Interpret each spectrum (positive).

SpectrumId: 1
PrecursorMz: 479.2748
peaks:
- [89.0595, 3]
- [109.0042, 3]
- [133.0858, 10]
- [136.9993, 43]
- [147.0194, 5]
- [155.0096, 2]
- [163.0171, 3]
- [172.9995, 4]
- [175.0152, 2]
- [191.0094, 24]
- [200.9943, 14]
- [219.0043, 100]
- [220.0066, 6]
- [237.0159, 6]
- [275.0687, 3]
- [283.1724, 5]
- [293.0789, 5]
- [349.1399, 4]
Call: Formula candidates: C23H44O8P+ (score 0.79, explains 93%). The first would be C23H43O8P as [M+H]+. If C23H44O8P+: assigned ions: 293.0789 C11H18O7P+, 237.0159 C7H10O7P+, 219.0043 C7H8O6P+, 200.9943 C7H6O5P+, 191.0094 C6H8O5P+, 172.9995 C6H6O4P+, 147.0194 C5H8O3P+, 136.9993 C3H6O4P+, 133.0858 C6H13O3+. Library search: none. tR 7.7 min.

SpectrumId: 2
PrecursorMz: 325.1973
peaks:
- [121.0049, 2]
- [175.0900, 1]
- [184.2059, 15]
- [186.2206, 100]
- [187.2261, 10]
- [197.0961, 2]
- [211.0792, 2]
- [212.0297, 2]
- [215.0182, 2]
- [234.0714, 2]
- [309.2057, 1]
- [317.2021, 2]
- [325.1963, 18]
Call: The ion is C16H30NaO5+. This ion alone may not settle the call. Much of the strong signal is not assigned to this ion. tR 7.7 min.

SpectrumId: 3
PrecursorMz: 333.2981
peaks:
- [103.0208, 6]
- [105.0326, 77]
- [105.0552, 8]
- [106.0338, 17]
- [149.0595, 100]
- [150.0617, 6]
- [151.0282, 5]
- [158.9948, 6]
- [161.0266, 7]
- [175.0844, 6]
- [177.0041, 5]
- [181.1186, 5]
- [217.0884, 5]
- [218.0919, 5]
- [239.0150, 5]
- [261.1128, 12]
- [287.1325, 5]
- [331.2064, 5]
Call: Tentative composition C19H41O4+. This scan alone may not settle the call. tR 7.7 min.

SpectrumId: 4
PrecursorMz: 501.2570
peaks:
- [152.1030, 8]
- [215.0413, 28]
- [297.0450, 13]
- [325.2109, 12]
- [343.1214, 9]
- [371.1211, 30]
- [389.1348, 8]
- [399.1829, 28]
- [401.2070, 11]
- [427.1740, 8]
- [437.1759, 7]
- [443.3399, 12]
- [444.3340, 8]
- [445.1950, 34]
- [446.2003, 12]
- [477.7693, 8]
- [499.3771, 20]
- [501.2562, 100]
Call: Mass differences fit C4H8 to 445.1950. No formula scored well. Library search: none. tR 7.7 min.

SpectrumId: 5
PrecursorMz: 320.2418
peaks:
- [89.0239, 100, "C3H5O3+"]
- [99.0084, 32]
- [110.9749, 8]
- [113.0272, 7]
- [117.0150, 5]
- [131.0379, 9]
- [145.0854, 12, "C7H13O3+ (C9H21NO2 lost)"]
- [147.0300, 9]
- [149.0475, 11]
- [165.0070, 13]
- [165.0420, 8]
- [167.0578, 20]
- [172.9741, 11]
- [190.9873, 9]
- [203.0577, 7]
- [221.0635, 6]
- [229.0324, 9]
- [265.0598, 7]
Call: Tentative composition C16H34NO5+. This scan alone may not settle the call. tR 7.8 min.

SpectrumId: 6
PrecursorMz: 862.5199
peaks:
- [180.9894, 15, "C4H6O6P+"]
- [199.0004, 5, "C4H8O7P+"]
- [237.0514, 17, "C8H14O6P+"]
- [238.0549, 1]
- [255.0620, 2]
- [293.1138, 16, "C12H22O6P+"]
- [294.1167, 2]
- [311.1244, 9, "C12H24O7P+"]
- [349.1758, 12, "C16H30O6P+"]
- [350.1797, 3]
- [367.1870, 20, "C16H32O7P+"]
- [368.1902, 3]
- [389.1690, 3]
- [423.2491, 85, "C20H40O7P+"]
- [424.2524, 17]
- [425.2540, 3]
- [445.2312, 100, "C21H35NO9+•"]
- [446.2344, 2]
Call: [2M+NH4]+ of C20H39O7P; best candidate, uncertain: dibutyl 2-dibutoxyphosphorylbutanedioate, CCCCOC(=O)CC(C(=O)OCCCC)P(=O)(OCCCC)OCCCC. This ion alone may not settle the call. tR 7.8 min.

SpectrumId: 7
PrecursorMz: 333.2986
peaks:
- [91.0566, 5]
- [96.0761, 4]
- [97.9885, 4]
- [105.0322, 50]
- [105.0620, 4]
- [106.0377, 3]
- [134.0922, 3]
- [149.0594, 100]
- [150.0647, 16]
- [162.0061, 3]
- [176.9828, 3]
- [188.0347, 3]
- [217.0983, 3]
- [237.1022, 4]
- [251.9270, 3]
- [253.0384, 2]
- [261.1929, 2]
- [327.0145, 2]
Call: Tentative composition C19H41O4+. This scan alone may not settle the call. tR 7.8 min.

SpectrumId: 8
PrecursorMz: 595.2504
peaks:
- [113.0985, 4]
- [133.0878, 5]
- [163.0706, 6]
- [253.1004, 10, "C20H13+"]
- [254.1020, 6]
- [261.1086, 14, "C13H18NaO4+"]
- [289.2055, 4]
- [311.2570, 6, "C19H35O3+"]
- [325.1978, 9, "C16H30NaO5+"]
- [375.1422, 49]
- [395.3605, 5]
- [413.3728, 9]
- [473.2141, 25]
- [474.2147, 6]
- [592.3887, 14]
- [593.3381, 11]
- [593.3798, 16]
- [595.2509, 100, "precursor"]
Call: Tentative composition C31H40NaO10+. tR 7.9 min.

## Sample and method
Organism or sample type: Homo sapiens
Acquired on: maXis
Study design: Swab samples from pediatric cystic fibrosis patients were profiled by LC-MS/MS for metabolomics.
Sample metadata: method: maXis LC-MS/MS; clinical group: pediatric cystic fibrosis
Project: Pediatric CF samples
